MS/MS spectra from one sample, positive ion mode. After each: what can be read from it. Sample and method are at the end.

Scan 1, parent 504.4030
m/z 81.0701  16 "C6H9+", 83.0857  5 "C6H11+", 85.0653  4, 93.0700  14 "C7H9+", 95.0858  6 "C7H11+", 97.1012  3, 109.0650  4, 109.1012  4, 123.0801  4, 135.0804  48 "C9H11O+", 137.0596  6 "C8H9O2+", 139.0759  5 "C8H11O2+", 149.0589  4, 151.0756  36 "C9H11O2+", 153.0912  69 "C9H13O2+", 175.0755  16 "C11H11O2+", 185.1321  4, 189.0914  8 "C12H13O2+", 203.1079  3, 213.1273  15 "C15H17O+", 219.2106  4, 231.1382  100 "C15H19O2+", 237.2219  9 "C16H29O+", 353.3000  3, 389.3045  5 "C25H41O3+", 406.3052  3, 469.3658  10.
Interpretation: C31H54NO4+; most likely C31H50O4 as [M+NH4]+. No structure assigned. Confidence 0.90. Elutes at 9.8 min.

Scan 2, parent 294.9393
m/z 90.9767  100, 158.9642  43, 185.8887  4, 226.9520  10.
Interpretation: Likely inorganic or metal-containing ion. Confidence 0.80. Elutes at 9.9 min.

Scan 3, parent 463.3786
m/z 81.0701  7 "C6H9+", 83.0856  9 "C6H11+", 85.1014  6 "C6H13+", 90.9767  11, 95.0857  6 "C7H11+", 97.1012  8 "C7H13+", 107.0858  7 "C8H11+", 109.0651  6 "C7H9O+", 109.1014  5 "C8H13+", 111.1169  5 "C8H15+", 125.0598  22 "C7H9O2+", 135.0805  7 "C9H11O+", 137.0598  74 "C8H9O2+", 139.0756  5 "C8H11O2+", 147.1168  4 "C11H15+", 149.0596  8 "C9H9O2+", 151.0755  19 "C9H11O2+", 158.9645  6, 161.0600  5 "C10H9O2+", 167.0706  8 "C9H11O3+", 175.1117  4 "C12H15O+", 179.0704  73 "C10H11O3+", 399.3619  9 "C28H47O+ (loss of CH2O2 + H2O)", 403.3586  8 "C27H47O2+ (loss of C2H4O2)", 417.3731  100 "C28H49O2+ (loss of CH2O2)", 427.3558  4, 445.3675  59 "C29H49O3+ (loss of H2O)", 463.3752  10 "C29H51O4+ (precursor)".
Interpretation: C29H51O4+; most likely C29H50O4 as [M+H]+. No structure assigned. Confidence 0.77. Elutes at 10.1 min.
Ranked candidates for C29H50O4 [M+H]+: Alpha-Tocospiro A, CC(=O)C1(O)C(C)=C(C)C(=O)C12CCC(C)(CCCC(C)CCCC(C)CCCC(C)C)O2 (4%); CC(=O)C12OC(C)(CCCC(C)CCCC(C)CCCC(C)C)CCC1(O)C(=O)C(C)=C2C (4%); CC1=C2CCC(C)(CCCC(C)CCCC(C)CCCC(C)C)OC23OC3(C)C(C)(O)C1=O (4%); CC1=C(C)C(=O)C2(CCC(C)(O)CCCC(C)CCCC(C)CCCC(C)C)OC2(C)C1=O (3%); something else (85%)

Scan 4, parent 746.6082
m/z 81.0701  18 "C6H9+", 83.0858  5 "C6H11+ (piece *CCC=C(C)C)", 93.0700  6 "C7H9+", 95.0856  20 "C7H11+", 97.1013  5 "C7H13+", 107.0856  9 "C8H11+", 109.1013  15 "C8H13+", 119.0854  4, 121.1013  9 "C9H13+", 123.1169  9 "C9H15+ (piece *C=C(C)CCC=C(C)C)", 133.1014  4, 135.1169  7 "C10H15+", 147.1168  5 "C11H15+", 149.1326  9 "C11H17+", 151.0753  4 "C9H11O2+", 154.0625  5, 161.1324  4, 163.1484  4, 169.0867  4 "C9H13O3+", 175.1486  3, 177.1639  3, 181.0863  8 "C10H13O3+", 197.0809  100 "C10H13O4+ (piece *Cc1c(C)c(O)c(OC)c(OC)c1O)", 205.0862  3, 231.1023  6 "C14H15O3+", 237.1116  6 "C13H17O4+ (piece *C(C)=CCc1c(C)c(O)c(OC)c(OC)c1O)".
Interpretation: [M+NH4]+ of C49H76O4, probably ubiquinol-8, COc1c(O)c(C)c(CC=C(C)CCC=C(C)CCC=C(C)CCC=C(C)CCC=C(C)CCC=C(C)CCC=C(C)CCC=C(C)C)c(O)c1OC. Class: Prenol lipids. Confidence 0.74. Elutes at 10.2 min.
Ranked candidates for C49H76O4 [M+NH4]+: ubiquinol-8, COc1c(O)c(C)c(CC=C(C)CCC=C(C)CCC=C(C)CCC=C(C)CCC=C(C)CCC=C(C)CCC=C(C)CCC=C(C)C)c(O)c1OC (74%); something else (26%)

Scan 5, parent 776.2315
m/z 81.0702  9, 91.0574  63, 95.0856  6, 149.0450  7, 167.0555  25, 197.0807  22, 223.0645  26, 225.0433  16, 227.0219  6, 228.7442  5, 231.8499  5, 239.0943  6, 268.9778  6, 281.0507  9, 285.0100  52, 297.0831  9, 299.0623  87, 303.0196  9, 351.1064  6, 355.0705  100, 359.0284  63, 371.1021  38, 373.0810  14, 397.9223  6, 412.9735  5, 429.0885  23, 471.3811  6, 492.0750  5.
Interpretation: Likely siloxane background ion. Confidence 0.95. Elutes at 10.3 min.

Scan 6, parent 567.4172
m/z 81.0701  36 "C6H9+", 93.0699  21 "C7H9+", 95.0856  37 "C7H11+", 105.0700  25 "C8H9+", 107.0855  24 "C8H11+", 109.1015  23 "C8H13+", 119.0856  28 "C9H11+", 121.1011  30 "C9H13+", 123.1167  17 "C9H15+", 131.0857  11 "C10H11+", 133.0649  100 "C9H9O+", 133.1015  17 "C10H13+", 135.1171  12 "C10H15+", 137.0963  11 "C9H13O+", 139.1121  10 "C9H15O+", 143.0859  11 "C11H11+", 145.1014  24 "C11H13+", 147.1166  18 "C11H15+", 149.1328  11 "C11H17+", 157.1014  26 "C12H13+", 159.1166  19 "C12H15+", 161.1320  17 "C12H17+", 163.1483  10 "C12H19+", 171.1170  17 "C13H15+", 185.1329  17 "C14H17+", 191.1431  10 "C13H19O+", 203.1431  68 "C14H19O+", 209.1331  11 "C16H17+".
Interpretation: [M+H]+ of C40H54O2; a weak lead is 4'-hydroxyechinenone, CC(C=CC=C(C)C=CC1=C(C)C(=O)CCC1(C)C)=CC=CC=C(C)C=CC=C(C)C=CC1=C(C)C(O)CCC1(C)C or something close to it. Class: Prenol lipids. Confidence 0.51. Elutes at 10.4 min.
Ranked candidates for C40H54O2 [M+H]+: 3'-Hydroxyechinenone, CC(C=CC=C(C)C=CC1=C(C)CC(O)CC1(C)C)=CC=CC=C(C)C=CC=C(C)C=CC1=C(C)C(=O)CCC1(C)C (17%); 4'-hydroxyechinenone, CC(C=CC=C(C)C=CC1=C(C)C(=O)CCC1(C)C)=CC=CC=C(C)C=CC=C(C)C=CC1=C(C)C(O)CCC1(C)C (10%); CC(C=CC=C(C)C=CC1=C(C)C(=O)CCC1(C)C)=CC=CC=C(C)C=CC=C(C)C=CC1=C(C)CCC(O)C1(C)C (4%); something else (69%)

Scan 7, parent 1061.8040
m/z 77.0059  5 "C2H5OS+", 83.0857  3, 85.1015  14 "C6H13+", 97.1013  9 "C7H13+", 105.0006  100 "C3H5O2S+", 111.1168  10 "C8H15+", 123.0112  8 "C3H7O3S+", 273.1887  8 "C15H29O2S+", 291.1996  7 "C15H31O3S+", 345.2095  16 "C18H33O4S+", 531.4062  18.
Interpretation: Tentative composition C60H117O10S2+. Confidence 0.58. Elutes at 10.4 min.
Ranked candidates for C30H58O5S [2M+H]+: Didodecyl 3,3'-sulphinylbispropionate, CCCCCCCCCCCCOC(=O)CC[S+]([O-])CCC(=O)OCCCCCCCCCCCC (30%); something else (70%)

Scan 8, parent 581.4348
m/z 81.0701  17 "C6H9+", 93.0699  23 "C7H9+", 95.0856  21 "C7H11+", 105.0700  32 "C8H9+", 107.0856  36 "C8H11+", 109.1015  13 "C8H13+", 119.0856  35 "C9H11+", 121.1012  25 "C9H13+", 131.0855  15 "C10H11+", 133.0648  100 "C9H9O+", 133.1010  24 "C10H13+", 137.0965  9 "C9H13O+", 139.1118  19 "C9H15O+", 143.0856  13 "C11H11+", 145.1014  36 "C11H13+", 147.1168  20 "C11H15+", 157.1015  31 "C12H13+", 159.1170  21 "C12H15+", 169.1010  13 "C13H13+", 171.1169  22 "C13H15+", 173.1326  32 "C13H17+", 183.1172  12 "C14H15+", 185.1326  19 "C14H17+", 197.1324  16 "C15H17+", 199.1481  21 "C15H19+", 203.1433  49 "C14H19O+", 209.1316  13, 223.1475  11 "C17H19+".
Interpretation: [M+H]+ of C41H56O2; a weak lead is COC(C)(C)CC=CC(C)=CC=CC(C)=CC=CC(C)=CC=CC=C(C)C=CC=C(C)C=CC1=C(C)C(=O)CCC1(C)C or something close to it. Class: Prenol lipids. Confidence 0.51. Elutes at 10.6 min.
Ranked candidates for C41H56O2 [M+H]+: COC(C)(C)CC=CC(C)=CC=CC(C)=CC=CC(C)=CC=CC=C(C)C=CC=C(C)C=CC1=C(C)C(=O)CCC1(C)C (35%); something else (65%)

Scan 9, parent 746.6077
m/z 81.0701  18 "C6H9+", 83.0856  9 "C6H11+ (piece *CCC=C(C)C)", 93.0701  8 "C7H9+", 95.0856  23 "C7H11+", 97.1012  5 "C7H13+", 107.0853  8 "C8H11+", 109.1011  15 "C8H13+", 119.0859  6 "C9H11+", 121.1012  12 "C9H13+", 123.1167  9 "C9H15+ (piece *C=C(C)CCC=C(C)C)", 133.1010  5 "C10H13+", 135.1170  6 "C10H15+", 137.1325  4, 147.1169  4, 149.1326  11 "C11H17+", 151.0755  7 "C9H11O2+", 154.0628  4, 159.1167  3, 161.1327  3, 163.1484  6 "C12H19+", 169.0861  5 "C9H13O3+", 175.1484  4, 181.0857  5 "C10H13O3+", 182.0571  4, 197.0809  100 "C10H13O4+ (piece *Cc1c(C)c(O)c(OC)c(OC)c1O)", 219.1019  4, 231.1019  4 "C14H15O3+", 237.1117  4 "C13H17O4+ (piece *C(C)=CCc1c(C)c(O)c(OC)c(OC)c1O)".
Interpretation: [M+NH4]+ of C49H76O4, probably ubiquinol-8, COc1c(O)c(C)c(CC=C(C)CCC=C(C)CCC=C(C)CCC=C(C)CCC=C(C)CCC=C(C)CCC=C(C)CCC=C(C)C)c(O)c1OC. Confidence 0.74. Elutes at 10.6 min.
Ranked candidates for C49H76O4 [M+NH4]+: ubiquinol-8, COc1c(O)c(C)c(CC=C(C)CCC=C(C)CCC=C(C)CCC=C(C)CCC=C(C)CCC=C(C)CCC=C(C)CCC=C(C)C)c(O)c1OC (74%); something else (26%)

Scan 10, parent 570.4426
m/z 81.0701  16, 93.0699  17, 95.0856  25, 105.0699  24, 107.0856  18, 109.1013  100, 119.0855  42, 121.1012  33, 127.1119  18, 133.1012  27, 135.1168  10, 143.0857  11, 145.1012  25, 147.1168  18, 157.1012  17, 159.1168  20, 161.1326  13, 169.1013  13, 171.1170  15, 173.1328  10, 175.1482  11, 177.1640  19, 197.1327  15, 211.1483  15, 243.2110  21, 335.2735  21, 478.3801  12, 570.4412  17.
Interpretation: Low-mass fragments fit 173.1328 C13H17+, 171.1170 C13H15+, 169.1013 C13H13+, 161.1326 C12H17+, 159.1168 C12H15+, 157.1012 C12H13+, 147.1168 C11H15+, 145.1012 C11H13+, 143.0857 C11H11+, 135.1168 C10H15+, 133.1012 C10H13+, 127.1119 C8H15O+, 121.1012 C9H13+, 119.0855 C9H11+, 109.1013 C8H13+, 107.0856 C8H11+, 105.0699 C8H9+, 95.0856 C7H11+, 93.0699 C7H9+, 81.0701 C6H9+. Formula candidates: C38H56N3O+ (100% of fragment height). Elutes at 10.7 min.

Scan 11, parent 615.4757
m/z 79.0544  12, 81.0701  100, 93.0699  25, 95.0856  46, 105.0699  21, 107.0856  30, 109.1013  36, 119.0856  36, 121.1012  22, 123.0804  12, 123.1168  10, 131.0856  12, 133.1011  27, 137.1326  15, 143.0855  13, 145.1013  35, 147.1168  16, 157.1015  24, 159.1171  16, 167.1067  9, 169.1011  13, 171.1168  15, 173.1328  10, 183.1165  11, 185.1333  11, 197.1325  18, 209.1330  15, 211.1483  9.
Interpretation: Formula candidates: C35H68O6P+ (100% of fragment height). Top candidate: [M+H]+ of C35H67O6P. Under C35H68O6P+: fragment formulas: 211.1483 C16H19+, 209.1330 C16H17+, 197.1325 C15H17+, 185.1333 C14H17+, 183.1165 C14H15+, 173.1328 C13H17+, 171.1168 C13H15+, 169.1011 C13H13+, 167.1067 C10H15O2+, 159.1171 C12H15+, 157.1015 C12H13+, 147.1168 C11H15+, 145.1013 C11H13+, 143.0855 C11H11+, 137.1326 C10H17+, 133.1011 C10H13+, 131.0856 C10H11+, 123.1168 C9H15+, 123.0804 C8H11O+, 121.1012 C9H13+, 119.0856 C9H11+, 109.1013 C8H13+, 107.0856 C8H11+, 105.0699 C8H9+, 95.0856 C7H11+, 93.0699 C7H9+, 81.0701 C6H9+, 79.0544 C6H7+. Elutes at 10.9 min.

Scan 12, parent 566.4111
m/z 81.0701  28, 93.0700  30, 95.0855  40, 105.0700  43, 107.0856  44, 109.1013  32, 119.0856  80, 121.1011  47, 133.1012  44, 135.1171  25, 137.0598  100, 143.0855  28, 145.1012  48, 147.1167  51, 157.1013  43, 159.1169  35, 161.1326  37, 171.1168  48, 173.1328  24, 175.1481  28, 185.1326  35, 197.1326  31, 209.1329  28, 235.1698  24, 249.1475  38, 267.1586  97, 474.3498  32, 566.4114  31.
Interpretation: Low-mass fragments fit 173.1328 C13H17+, 171.1168 C13H15+, 161.1326 C12H17+, 159.1169 C12H15+, 157.1013 C12H13+, 147.1167 C11H15+, 145.1012 C11H13+, 143.0855 C11H11+, 135.1171 C10H15+, 133.1012 C10H13+, 121.1011 C9H13+, 119.0856 C9H11+, 109.1013 C8H13+, 107.0856 C8H11+, 105.0700 C8H9+, 95.0855 C7H11+, 93.0700 C7H9+, 81.0701 C6H9+. Elutes at 10.9 min.

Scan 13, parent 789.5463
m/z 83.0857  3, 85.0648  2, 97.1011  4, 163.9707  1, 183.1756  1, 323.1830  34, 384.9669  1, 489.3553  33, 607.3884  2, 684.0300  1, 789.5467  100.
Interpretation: Low-mass fragments fit 97.1011 C7H13+, 83.0857 C6H11+. Elutes at 10.9 min.

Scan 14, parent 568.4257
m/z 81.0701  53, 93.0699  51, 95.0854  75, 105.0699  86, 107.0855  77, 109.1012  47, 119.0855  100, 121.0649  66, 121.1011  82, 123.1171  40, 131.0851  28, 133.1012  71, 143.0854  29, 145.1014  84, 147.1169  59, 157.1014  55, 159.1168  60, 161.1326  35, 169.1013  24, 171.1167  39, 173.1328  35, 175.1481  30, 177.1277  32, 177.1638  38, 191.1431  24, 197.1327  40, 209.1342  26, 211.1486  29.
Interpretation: Tentative composition C40H55O2+. What was isolated is the M+1 isotope of that ion. Confidence 0.69. Elutes at 10.9 min.

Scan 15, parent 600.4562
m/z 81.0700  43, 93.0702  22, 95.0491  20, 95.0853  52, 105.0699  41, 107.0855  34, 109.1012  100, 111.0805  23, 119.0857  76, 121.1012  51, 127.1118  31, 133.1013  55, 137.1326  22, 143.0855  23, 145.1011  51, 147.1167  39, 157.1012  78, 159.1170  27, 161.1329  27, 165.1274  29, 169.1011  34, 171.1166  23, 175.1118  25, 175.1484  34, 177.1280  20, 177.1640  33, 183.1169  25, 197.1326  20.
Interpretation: Low-mass fragments fit 171.1166 C13H15+, 169.1011 C13H13+, 165.1274 C11H17O+, 161.1329 C12H17+, 159.1170 C12H15+, 157.1012 C12H13+, 147.1167 C11H15+, 145.1011 C11H13+, 143.0855 C11H11+, 137.1326 C10H17+, 133.1013 C10H13+, 127.1118 C8H15O+, 121.1012 C9H13+, 119.0857 C9H11+, 111.0805 C7H11O+, 109.1012 C8H13+, 107.0855 C8H11+, 105.0699 C8H9+, 95.0853 C7H11+, 95.0491 C6H7O+, 93.0702 C7H9+, 81.0700 C6H9+. Elutes at 10.9 min.

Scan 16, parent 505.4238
m/z 81.0701  10 "C6H9+", 83.0857  8 "C6H11+", 84.0715  4, 95.0854  9 "C7H11+", 109.1014  7 "C8H13+", 111.0437  23 "C6H7O2+", 121.1015  5 "C9H13+", 123.1171  6 "C9H15+", 127.0389  7 "C6H7O3+", 137.0598  100 "C8H9O2+", 147.1170  8 "C11H15+", 161.0964  8 "C11H13O+", 187.9922  5, 189.1641  11 "C14H21+", 217.1589  11 "C15H21O+", 231.1751  5 "C16H23O+", 235.1698  32 "C15H23O2+", 249.1859  6 "C16H25O2+", 253.1798  23 "C15H25O3+", 277.1805  21, 470.8685  5, 505.4240  18 "C30H58NaO4+ (precursor)".
Interpretation: Tentative composition C30H58NaO4+. This ion alone may not settle the call. Confidence 0.74. Elutes at 11.0 min.

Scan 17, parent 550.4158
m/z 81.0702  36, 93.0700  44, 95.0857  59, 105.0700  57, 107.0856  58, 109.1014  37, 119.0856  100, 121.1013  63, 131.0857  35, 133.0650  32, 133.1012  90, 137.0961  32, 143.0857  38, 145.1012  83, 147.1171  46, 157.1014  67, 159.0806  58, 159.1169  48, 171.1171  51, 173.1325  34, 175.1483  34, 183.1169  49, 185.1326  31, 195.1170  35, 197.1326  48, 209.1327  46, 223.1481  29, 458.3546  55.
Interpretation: Low-mass fragments fit 173.1325 C13H17+, 171.1171 C13H15+, 159.1169 C12H15+, 157.1014 C12H13+, 147.1171 C11H15+, 145.1012 C11H13+, 143.0857 C11H11+, 137.0961 C9H13O+, 133.1012 C10H13+, 131.0857 C10H11+, 121.1013 C9H13+, 119.0856 C9H11+, 109.1014 C8H13+, 107.0856 C8H11+, 105.0700 C8H9+, 95.0857 C7H11+, 93.0700 C7H9+, 81.0702 C6H9+. Formula candidates: C38H52N3+ (95% of fragment height). Elutes at 11.0 min.

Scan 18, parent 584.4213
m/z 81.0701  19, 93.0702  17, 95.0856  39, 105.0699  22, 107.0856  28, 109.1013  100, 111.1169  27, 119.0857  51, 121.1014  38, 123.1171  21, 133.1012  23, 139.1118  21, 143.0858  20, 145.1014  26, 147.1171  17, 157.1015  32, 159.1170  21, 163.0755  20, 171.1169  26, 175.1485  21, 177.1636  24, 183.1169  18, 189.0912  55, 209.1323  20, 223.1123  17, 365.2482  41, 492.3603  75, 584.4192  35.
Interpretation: Low-mass fragments fit 171.1169 C13H15+, 159.1170 C12H15+, 157.1015 C12H13+, 147.1171 C11H15+, 145.1014 C11H13+, 143.0858 C11H11+, 139.1118 C9H15O+, 133.1012 C10H13+, 123.1171 C9H15+, 121.1014 C9H13+, 119.0857 C9H11+, 111.1169 C8H15+, 109.1013 C8H13+, 107.0856 C8H11+, 105.0699 C8H9+, 95.0856 C7H11+, 93.0702 C7H9+, 81.0701 C6H9+. Formula candidates: C38H54N3O2+ (100% of fragment height). Elutes at 11.1 min.

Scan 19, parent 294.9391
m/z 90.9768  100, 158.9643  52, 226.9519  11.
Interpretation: Likely inorganic or metal-containing ion. Confidence 0.80. Elutes at 11.3 min.

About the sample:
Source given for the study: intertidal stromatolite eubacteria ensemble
Acquired on: Q Exactive
Preparation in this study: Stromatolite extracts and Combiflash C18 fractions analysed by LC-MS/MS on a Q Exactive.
Sample metadata: setting: intertidal pool
Data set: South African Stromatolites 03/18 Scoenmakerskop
